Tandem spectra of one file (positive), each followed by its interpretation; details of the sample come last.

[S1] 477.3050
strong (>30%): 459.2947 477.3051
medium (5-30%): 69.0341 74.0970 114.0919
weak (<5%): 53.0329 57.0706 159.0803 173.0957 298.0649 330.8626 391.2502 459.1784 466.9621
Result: Ranked ion formulas (unconfirmed): C23H42N4NaO5+ 0.27. By mass alone: 114.0919 C6H12NO+, 74.0970 C4H12N+, 69.0341 C4H5O+, 57.0706 C4H9+. RT = 209 s

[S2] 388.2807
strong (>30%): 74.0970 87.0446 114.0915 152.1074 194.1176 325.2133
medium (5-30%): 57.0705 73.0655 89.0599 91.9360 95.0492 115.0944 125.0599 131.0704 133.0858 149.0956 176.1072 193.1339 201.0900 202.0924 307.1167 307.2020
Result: By mass alone: 152.1074 C9H14NO+, 131.0704 C6H11O3+, 125.0599 C7H9O2+, 114.0915 C6H12NO+, 95.0492 C6H7O+, 89.0599 C4H9O2+, 87.0446 C4H7O2+, 74.0970 C4H12N+, 73.0655 C4H9O+, 57.0705 C4H9+. RT = 212 s

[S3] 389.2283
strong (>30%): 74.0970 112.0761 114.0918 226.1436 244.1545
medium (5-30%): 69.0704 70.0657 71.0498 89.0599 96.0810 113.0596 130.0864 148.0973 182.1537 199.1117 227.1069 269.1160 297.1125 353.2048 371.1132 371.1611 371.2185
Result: C18H33N2O7+; most likely C18H32N2O7 as [M+H]+. No structure assigned. Confidence 0.85. RT = 172 s.
Peaks: 371.2185: C18H31N2O6+ (H2O lost); 244.1545: C12H22NO4+; 227.1069: C15H15O2+; 226.1436: C12H20NO3+; 199.1117: C14H15O+; 182.1537: C11H20NO+; 148.0973: C6H14NO3+; 130.0864: C6H12NO2+; 114.0918: C6H12NO+; 113.0596: C6H9O2+; 112.0761: C6H10NO+; 96.0810: C6H10N+; 89.0599: C4H9O2+; 74.0970: C4H12N+; 71.0498: C4H7O+; 70.0657: C4H8N+; 69.0704: C5H9+

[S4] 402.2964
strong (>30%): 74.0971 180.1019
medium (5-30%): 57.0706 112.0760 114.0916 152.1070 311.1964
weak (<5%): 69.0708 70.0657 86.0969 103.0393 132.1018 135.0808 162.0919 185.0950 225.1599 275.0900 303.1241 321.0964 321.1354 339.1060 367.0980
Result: By mass alone: 152.1070 C9H14NO+, 114.0916 C6H12NO+, 112.0760 C6H10NO+, 74.0971 C4H12N+, 57.0706 C4H9+. RT = 192 s

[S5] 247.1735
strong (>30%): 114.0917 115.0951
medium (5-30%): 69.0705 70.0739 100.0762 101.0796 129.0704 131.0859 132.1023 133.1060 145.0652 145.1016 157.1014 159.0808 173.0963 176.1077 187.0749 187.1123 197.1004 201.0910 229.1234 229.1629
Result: Tentative composition C12H24NO4+. What was isolated is the M+1 isotope of that ion. RT = 179 s

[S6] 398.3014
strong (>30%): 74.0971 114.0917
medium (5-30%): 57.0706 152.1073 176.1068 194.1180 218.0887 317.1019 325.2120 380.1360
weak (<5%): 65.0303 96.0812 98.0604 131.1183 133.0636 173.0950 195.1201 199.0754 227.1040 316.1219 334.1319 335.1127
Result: Tentative composition C21H40N3O4+. Confidence 0.55. RT = 212 s.
Peaks: 194.1180: C11H16NO2+; 176.1068: C11H14NO+; 152.1073: C9H14NO+; 114.0917: C6H12NO+; 74.0971: C4H12N+; 57.0706: C4H9+

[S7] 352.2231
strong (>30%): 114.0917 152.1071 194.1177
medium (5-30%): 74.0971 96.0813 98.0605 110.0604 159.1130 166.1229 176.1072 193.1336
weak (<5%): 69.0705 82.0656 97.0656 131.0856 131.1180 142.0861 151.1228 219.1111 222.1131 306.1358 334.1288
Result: Tentative composition C18H30N3O4+. Confidence 0.77. RT = 213 s.
Peaks: 194.1177: C11H16NO2+; 193.1336: C11H17N2O+; 176.1072: C11H14NO+; 166.1229: C10H16NO+; 159.1130: C7H15N2O2+; 152.1071: C9H14NO+; 142.0861: C7H12NO2+; 114.0917: C6H12NO+; 110.0604: C6H8NO+; 98.0605: C5H8NO+; 96.0813: C6H10N+; 74.0971: C4H12N+

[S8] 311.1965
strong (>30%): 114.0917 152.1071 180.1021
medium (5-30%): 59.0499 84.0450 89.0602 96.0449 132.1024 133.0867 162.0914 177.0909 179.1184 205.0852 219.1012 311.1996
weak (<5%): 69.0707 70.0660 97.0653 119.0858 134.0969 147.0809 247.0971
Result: C16H27N2O4+; most likely C16H26N2O4 as [M+H]+. No structure assigned. Confidence 0.86. RT = 192 s.
Peaks: 311.1996: C16H27N2O4+ (precursor); 180.1021: C10H14NO2+; 179.1184: C10H15N2O+; 177.0909: C11H13O2+; 162.0914: C10H12NO+; 152.1071: C9H14NO+; 147.0809: C10H11O+; 134.0969: C9H12N+; 132.1024: C6H14NO2+; 119.0858: C9H11+; 114.0917: C6H12NO+; 96.0449: C5H6NO+; 84.0450: C4H6NO+; 70.0660: C4H8N+; 69.0707: C5H9+; 59.0499: C3H7O+

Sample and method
Source given for the study: environmental samples
Instrument: Q Exactive HF
Preparation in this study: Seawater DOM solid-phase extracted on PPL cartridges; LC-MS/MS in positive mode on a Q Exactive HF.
Run details: method: LC-MS/MS positive mode, Q Exactive HF; extract: PPL solid-phase extraction; material: seawater dissolved organic matter; setting: incubation experiment E3
Dataset: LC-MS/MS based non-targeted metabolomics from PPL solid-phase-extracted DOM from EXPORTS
Tags: DOM, LC-MS/MS
